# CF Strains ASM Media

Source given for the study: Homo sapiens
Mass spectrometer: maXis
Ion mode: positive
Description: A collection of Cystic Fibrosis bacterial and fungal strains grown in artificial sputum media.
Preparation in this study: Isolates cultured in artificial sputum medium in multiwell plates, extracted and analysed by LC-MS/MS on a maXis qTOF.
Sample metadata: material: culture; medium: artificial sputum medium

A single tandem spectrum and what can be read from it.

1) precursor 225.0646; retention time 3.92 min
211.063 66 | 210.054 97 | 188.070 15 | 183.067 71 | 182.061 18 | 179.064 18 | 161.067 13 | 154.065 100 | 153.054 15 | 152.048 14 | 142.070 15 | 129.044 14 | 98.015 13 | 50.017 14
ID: Ion formula probably C13H9N2O2+. This scan alone may not settle the call.
